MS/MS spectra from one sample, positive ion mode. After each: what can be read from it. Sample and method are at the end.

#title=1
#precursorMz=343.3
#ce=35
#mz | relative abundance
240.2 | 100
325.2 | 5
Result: The ion is C19H39N2O3+. This scan alone may not settle the call. Observed at 1852 s.

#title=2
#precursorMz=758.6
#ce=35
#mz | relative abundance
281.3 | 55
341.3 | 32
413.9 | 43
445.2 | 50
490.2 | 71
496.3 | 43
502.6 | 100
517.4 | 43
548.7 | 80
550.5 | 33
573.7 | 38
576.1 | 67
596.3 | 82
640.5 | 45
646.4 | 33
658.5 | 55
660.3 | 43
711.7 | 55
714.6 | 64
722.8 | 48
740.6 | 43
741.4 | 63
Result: Best ion formula, uncertain: C42H81NO8P+. This scan alone may not settle the call. Observed at 1871 s.

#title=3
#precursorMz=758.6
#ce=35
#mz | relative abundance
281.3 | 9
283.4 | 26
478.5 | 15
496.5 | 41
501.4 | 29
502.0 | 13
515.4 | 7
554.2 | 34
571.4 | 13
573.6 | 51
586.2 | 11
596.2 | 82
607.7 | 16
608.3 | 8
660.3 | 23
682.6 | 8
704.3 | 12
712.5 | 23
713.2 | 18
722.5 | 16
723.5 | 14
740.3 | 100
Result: Best ion formula, uncertain: C42H81NO8P+. This scan alone may not settle the call. Observed at 1883 s.

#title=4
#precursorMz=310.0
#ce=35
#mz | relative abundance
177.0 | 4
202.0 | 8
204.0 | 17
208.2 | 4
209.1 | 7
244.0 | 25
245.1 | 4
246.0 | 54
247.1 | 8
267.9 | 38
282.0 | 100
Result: Likely inorganic or metal-containing ion. This scan alone may not settle the call. Observed at 1833 s.

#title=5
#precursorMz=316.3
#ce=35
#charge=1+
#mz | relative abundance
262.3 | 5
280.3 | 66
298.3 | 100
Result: Best ion formula, uncertain: C18H38NO3+. This scan alone may not settle the call. Observed at 1828 s.

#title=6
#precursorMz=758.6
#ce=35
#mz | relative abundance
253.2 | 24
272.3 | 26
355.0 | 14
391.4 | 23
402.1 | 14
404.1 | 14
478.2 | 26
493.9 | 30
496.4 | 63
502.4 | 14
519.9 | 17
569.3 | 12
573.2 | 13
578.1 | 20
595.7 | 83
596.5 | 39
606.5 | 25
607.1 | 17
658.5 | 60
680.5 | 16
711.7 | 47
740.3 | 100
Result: Best ion formula, uncertain: C42H81NO8P+. This scan alone may not settle the call. Observed at 1873 s.

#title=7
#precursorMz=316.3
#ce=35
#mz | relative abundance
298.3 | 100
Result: Best ion formula, uncertain: C18H38NO3+. This scan alone may not settle the call. Observed at 1845 s.

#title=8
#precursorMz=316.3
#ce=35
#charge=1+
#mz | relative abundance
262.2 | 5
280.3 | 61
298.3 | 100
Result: Best ion formula, uncertain: C18H38NO3+. This scan alone may not settle the call. Observed at 1826 s.

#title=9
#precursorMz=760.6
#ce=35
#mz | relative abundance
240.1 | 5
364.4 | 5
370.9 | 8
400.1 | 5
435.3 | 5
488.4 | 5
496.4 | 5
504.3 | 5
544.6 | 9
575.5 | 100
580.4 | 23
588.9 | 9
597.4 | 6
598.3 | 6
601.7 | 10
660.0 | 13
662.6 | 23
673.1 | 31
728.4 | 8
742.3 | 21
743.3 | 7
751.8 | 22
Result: Best ion formula, uncertain: C42H83NO8P+. Observed at 1911 s.

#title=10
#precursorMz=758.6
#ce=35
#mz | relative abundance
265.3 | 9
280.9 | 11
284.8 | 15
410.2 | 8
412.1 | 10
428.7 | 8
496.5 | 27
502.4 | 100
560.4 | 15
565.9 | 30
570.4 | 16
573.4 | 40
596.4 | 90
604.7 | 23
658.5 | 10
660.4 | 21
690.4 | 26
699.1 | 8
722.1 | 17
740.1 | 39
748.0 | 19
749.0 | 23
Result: Best ion formula, uncertain: C42H81NO8P+. This scan alone may not settle the call. Observed at 1866 s.

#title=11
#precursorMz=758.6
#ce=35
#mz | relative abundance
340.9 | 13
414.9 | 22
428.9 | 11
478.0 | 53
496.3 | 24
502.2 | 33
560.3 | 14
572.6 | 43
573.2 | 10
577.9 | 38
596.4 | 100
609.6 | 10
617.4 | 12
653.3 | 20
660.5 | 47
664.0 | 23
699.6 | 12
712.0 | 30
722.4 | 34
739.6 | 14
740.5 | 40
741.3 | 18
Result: Best ion formula, uncertain: C42H81NO8P+. This scan alone may not settle the call. Observed at 1841 s.

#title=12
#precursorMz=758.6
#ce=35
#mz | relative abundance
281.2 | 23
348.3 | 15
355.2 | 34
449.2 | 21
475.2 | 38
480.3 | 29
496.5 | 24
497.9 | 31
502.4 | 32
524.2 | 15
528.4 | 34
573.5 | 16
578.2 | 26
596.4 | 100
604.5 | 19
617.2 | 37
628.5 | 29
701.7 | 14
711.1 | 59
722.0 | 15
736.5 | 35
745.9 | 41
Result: Tentatively CCCCCCCCC=CCCCCCCCC(=O)OCC(COP(=O)(O)OCCNC)OC(=O)CCCCCCCC=CCCCCCCCC or a related isomer (C42H80NO8P, [M+H]+). Observed at 1886 s.

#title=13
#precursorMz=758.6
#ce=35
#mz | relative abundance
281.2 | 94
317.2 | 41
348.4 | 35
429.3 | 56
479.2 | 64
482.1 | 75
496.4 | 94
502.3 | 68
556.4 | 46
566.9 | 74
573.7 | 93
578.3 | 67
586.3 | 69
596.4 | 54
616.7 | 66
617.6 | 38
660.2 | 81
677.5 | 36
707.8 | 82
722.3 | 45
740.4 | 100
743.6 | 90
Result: Best ion formula, uncertain: C42H81NO8P+. This scan alone may not settle the call. Observed at 1877 s.

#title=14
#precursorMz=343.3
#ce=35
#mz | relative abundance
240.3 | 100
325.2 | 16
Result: The ion is C19H39N2O3+. This scan alone may not settle the call. Observed at 1855 s.

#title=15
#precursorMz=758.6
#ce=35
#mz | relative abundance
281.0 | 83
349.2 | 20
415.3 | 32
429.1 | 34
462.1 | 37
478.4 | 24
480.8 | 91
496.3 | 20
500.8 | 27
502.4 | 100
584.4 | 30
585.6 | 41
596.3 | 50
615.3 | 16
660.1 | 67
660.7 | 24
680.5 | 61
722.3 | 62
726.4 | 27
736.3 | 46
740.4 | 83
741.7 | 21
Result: Best ion formula, uncertain: C42H81NO8P+. This scan alone may not settle the call. Observed at 1835 s.

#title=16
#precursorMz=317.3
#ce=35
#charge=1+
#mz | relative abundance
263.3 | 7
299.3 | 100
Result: Best ion formula, uncertain: C18H38NO3+. What was isolated is the M+1 isotope of that ion. Observed at 1825 s.

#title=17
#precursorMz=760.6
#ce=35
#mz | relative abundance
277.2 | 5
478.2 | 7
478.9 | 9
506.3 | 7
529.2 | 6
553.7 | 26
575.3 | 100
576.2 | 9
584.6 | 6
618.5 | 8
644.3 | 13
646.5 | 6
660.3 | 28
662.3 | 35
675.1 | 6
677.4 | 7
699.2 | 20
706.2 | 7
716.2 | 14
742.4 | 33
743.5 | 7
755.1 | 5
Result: Best ion formula, uncertain: C42H83NO8P+. Observed at 1906 s.

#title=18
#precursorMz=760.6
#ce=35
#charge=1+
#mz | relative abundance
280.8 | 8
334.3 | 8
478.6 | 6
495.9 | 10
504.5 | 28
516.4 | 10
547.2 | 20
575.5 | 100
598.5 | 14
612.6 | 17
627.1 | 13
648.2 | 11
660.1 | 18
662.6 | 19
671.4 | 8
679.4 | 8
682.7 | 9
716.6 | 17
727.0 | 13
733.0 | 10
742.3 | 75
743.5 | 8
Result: Best ion formula, uncertain: C42H83NO8P+. Observed at 1913 s.

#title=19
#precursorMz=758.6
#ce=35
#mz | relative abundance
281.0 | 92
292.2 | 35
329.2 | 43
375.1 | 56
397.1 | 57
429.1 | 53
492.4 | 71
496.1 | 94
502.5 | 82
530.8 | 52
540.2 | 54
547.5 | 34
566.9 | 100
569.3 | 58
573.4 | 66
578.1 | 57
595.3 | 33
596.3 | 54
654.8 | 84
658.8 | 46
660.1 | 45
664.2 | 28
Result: Best ion formula, uncertain: C42H81NO8P+. This scan alone may not settle the call. Observed at 1879 s.

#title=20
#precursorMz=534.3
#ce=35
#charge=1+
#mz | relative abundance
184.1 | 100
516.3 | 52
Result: Best ion formula, uncertain: C26H49NO8P+. This scan alone may not settle the call. Observed at 1863 s.

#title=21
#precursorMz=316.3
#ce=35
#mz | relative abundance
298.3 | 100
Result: Best ion formula, uncertain: C18H38NO3+. This scan alone may not settle the call. Observed at 1843 s.

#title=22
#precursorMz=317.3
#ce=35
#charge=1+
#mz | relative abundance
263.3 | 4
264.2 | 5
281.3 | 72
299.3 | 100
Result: Best ion formula, uncertain: C18H38NO3+. What was isolated is the M+1 isotope of that ion. Observed at 1827 s.

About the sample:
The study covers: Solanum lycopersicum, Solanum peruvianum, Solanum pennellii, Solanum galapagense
Instrument: LTQ-FT (Thermo Fisher Scientific)
This injection: tissue: fruit; organism: Solanum lycopersicum; cultivar: Micro-Tom
Study: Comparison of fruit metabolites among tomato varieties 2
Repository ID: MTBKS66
